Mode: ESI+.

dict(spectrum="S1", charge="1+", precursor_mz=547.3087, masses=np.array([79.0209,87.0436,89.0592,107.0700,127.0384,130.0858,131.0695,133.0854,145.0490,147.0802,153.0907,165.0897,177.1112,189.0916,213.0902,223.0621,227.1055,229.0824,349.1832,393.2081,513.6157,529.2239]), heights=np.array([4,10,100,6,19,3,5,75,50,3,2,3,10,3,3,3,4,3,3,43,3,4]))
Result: Low-mass fragments fit 145.0490 C6H9O4+, 127.0384 C6H7O3+, 107.0700 C4H11O3+, 89.0592 C4H9O2+, 87.0436 C4H7O2+. Possible markers: 89.0592 (polyethylene glycol unit). Retention 6.1 min.

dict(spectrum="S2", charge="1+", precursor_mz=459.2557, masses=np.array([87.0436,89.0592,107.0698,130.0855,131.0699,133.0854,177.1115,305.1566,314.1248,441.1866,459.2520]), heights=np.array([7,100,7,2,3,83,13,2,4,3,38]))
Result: Formula candidates: C21H40NaO9+ (score 0.14, explains 75%). Low-mass fragments fit 107.0698 C4H11O3+, 89.0592 C4H9O2+, 87.0436 C4H7O2+. Possible markers: 89.0592 (polyethylene glycol unit). Retention 5.9 min.

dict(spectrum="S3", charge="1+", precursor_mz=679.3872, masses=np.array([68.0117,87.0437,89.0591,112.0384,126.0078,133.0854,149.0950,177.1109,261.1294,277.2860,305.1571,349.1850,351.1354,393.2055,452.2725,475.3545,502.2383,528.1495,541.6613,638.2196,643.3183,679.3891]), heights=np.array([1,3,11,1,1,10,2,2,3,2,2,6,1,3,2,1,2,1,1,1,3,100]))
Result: Best ion formula, uncertain: C31H60NaO14+. This ion alone may not settle the call. Retention 6.8 min.
Annotated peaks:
87.0437 = C4H7O2+
89.0591 = C4H9O2+
149.0950 = C10H13O+
177.1109 = C8H17O4+
261.1294 = C10H22NaO6+
349.1850 = C16H29O8+
679.3891 = C31H60NaO14+ precursor

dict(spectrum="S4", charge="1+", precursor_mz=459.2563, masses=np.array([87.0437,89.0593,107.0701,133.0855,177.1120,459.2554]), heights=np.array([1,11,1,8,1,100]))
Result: Formula candidates: C21H40NaO9+ (score 0.47, explains 100%). Low-mass fragments fit 107.0701 C4H11O3+, 89.0593 C4H9O2+, 87.0437 C4H7O2+. Possible markers: 89.0593 (polyethylene glycol unit). Retention 6.3 min.

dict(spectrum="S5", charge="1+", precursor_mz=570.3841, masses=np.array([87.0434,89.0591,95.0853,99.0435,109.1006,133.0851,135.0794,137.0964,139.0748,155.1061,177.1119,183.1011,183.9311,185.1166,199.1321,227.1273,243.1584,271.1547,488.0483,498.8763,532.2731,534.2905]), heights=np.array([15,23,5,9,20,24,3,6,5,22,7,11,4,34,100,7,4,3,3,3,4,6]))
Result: Best ion formula, uncertain: C27H56NO11+. This ion alone may not settle the call. Retention 6.5 min.
Annotated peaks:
87.0434 = C4H7O2+
89.0591 = C4H9O2+
95.0853 = C7H11+
99.0435 = C5H7O2+
109.1006 = C8H13+
137.0964 = C9H13O+
139.0748 = C8H11O2+
155.1061 = C9H15O2+
177.1119 = C8H17O4+
183.1011 = C10H15O3+
185.1166 = C10H17O3+
199.1321 = C11H19O3+
227.1273 = C12H19O4+
243.1584 = C13H23O4+

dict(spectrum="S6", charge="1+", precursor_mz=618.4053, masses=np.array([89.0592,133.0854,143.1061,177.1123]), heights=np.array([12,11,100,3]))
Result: Likely CCCCCC(=O)OCCOCCOCCOCCOCCOCCOCCOCCOCCOCCOCCO (C28H56O13, [M+NH4]+). Retention 7.1 min.
Candidates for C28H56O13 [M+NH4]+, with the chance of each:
CCCCCC(=O)OCCOCCOCCOCCOCCOCCOCCOCCOCCOCCOCCO 72%
CCC(C)(C)C(=O)OCCOCCOCCOCCOCCOCCOCCOCCOCCOCCOCCO 3%
something else 25%
Annotated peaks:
89.0592 = C4H9O2+
143.1061 = C8H15O2+

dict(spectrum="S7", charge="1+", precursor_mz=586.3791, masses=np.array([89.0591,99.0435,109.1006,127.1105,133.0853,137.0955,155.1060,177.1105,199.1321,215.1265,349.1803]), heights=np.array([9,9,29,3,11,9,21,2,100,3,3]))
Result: C27H56NO12+; most likely C27H52O12 as [M+NH4]+. No structure assigned. This scan alone may not settle the call. Retention 6.6 min.
Annotated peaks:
89.0591 = C4H9O2+
99.0435 = C5H7O2+
109.1006 = C8H13+
137.0955 = C9H13O+
155.1060 = C9H15O2+
199.1321 = C11H19O3+

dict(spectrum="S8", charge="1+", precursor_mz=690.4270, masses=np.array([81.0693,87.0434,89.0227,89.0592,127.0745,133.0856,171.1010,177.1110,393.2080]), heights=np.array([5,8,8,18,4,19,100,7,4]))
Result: Best ion formula, uncertain: C31H64NO15+. This ion alone may not settle the call. Retention 5.6 min.
Annotated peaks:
81.0693 = C6H9+
87.0434 = C4H7O2+
89.0227 = C3H5O3+
89.0592 = C4H9O2+
127.0745 = C7H11O2+
171.1010 = C9H15O3+
177.1110 = C8H17O4+

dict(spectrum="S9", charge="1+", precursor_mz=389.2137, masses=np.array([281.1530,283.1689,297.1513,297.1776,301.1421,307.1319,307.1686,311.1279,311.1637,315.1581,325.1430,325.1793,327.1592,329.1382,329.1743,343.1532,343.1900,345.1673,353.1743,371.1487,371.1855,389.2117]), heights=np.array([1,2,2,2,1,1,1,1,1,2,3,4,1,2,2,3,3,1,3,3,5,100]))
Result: No annotation. Retention 5.9 min.

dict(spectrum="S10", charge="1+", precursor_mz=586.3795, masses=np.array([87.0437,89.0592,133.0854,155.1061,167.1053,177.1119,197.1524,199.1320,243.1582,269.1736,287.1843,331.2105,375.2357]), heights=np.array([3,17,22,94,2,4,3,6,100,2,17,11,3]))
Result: C27H56NO12+; most likely C27H52O12 as [M+NH4]+. No structure assigned. Retention 7.0 min.
Candidates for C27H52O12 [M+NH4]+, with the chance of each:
O=C(CCCCCCCCCC(=O)OCCOCCOCCOCCO)OCCOCCOCCOCCO (in silico) 15%
something else 85%
Annotated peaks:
89.0592 = C4H9O2+
155.1061 = C9H15O2+
199.1320 = C11H19O3+
243.1582 = C13H23O4+
287.1843 = C15H27O5+

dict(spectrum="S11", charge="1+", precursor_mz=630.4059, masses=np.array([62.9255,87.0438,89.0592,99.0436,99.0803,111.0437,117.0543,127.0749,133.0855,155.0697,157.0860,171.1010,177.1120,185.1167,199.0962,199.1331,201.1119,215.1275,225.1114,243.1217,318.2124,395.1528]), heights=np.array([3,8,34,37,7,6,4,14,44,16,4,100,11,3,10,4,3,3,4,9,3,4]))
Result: Best ion formula, uncertain: C29H60NO13+. Retention 5.6 min.
Annotated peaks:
87.0438 = C4H7O2+
89.0592 = C4H9O2+
99.0436 = C5H7O2+
99.0803 = C6H11O+
111.0437 = C6H7O2+
127.0749 = C7H11O2+
155.0697 = C8H11O3+
157.0860 = C8H13O3+
171.1010 = C9H15O3+
177.1120 = C8H17O4+
199.0962 = C10H15O4+
243.1217 = C12H19O5+

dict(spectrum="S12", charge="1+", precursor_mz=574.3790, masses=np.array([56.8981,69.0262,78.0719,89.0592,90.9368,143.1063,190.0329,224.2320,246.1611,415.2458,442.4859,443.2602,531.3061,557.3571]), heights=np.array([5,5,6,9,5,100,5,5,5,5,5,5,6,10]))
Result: Tentatively CCCCCC(=O)OCCOCCOCCOCCOCCOCCOCCOCCOCCOCCO (C26H52O12, [M+NH4]+). This scan alone may not settle the call. Retention 7.0 min.
Candidates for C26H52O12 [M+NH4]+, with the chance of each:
CCCCCC(=O)OCCOCCOCCOCCOCCOCCOCCOCCOCCOCCO 66%
something else 34%
Annotated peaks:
89.0592 = C4H9O2+
143.1063 = C8H15O2+

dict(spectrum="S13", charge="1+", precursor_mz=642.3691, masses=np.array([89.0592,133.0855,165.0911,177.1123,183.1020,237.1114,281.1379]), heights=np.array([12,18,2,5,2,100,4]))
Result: Low-mass fragments fit 89.0592 C4H9O2+. Retention 6.2 min.

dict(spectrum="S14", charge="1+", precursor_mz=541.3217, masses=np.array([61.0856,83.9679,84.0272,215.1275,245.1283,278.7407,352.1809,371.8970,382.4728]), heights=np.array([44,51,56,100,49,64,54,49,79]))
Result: Composition C25H49O12+; not identified further. This scan alone may not settle the call. Retention 5.9 min.

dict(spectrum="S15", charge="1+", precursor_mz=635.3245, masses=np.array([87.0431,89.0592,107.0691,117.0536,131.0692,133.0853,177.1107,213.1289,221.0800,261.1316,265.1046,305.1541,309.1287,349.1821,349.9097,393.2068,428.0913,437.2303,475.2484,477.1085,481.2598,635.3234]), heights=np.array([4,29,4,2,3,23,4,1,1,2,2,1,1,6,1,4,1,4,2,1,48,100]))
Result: Low-mass fragments fit 89.0592 C4H9O2+. Possible markers: 89.0592 (polyethylene glycol unit). Retention 5.8 min.

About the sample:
Source given for the study: environmental samples
Mass spectrometer: LTQ Orbitrap Elite
Preparation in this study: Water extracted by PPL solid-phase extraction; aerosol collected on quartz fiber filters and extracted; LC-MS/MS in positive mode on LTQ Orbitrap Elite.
Setting: surf zone
Material: seawater or river water
Latitude and longitude as deposited: 32.58 N, 117.13 W
Extract: PPL solid-phase extraction
Site: Imperial Beach
Method: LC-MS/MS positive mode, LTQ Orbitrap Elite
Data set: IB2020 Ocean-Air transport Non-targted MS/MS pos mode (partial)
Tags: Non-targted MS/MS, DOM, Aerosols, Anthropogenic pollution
